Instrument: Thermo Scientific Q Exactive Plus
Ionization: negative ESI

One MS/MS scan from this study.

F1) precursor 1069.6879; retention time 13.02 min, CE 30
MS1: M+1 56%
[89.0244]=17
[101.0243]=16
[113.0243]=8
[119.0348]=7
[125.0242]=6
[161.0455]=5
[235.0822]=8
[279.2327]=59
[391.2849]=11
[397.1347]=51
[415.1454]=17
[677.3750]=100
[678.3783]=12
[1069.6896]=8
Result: No formula scored well. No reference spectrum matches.
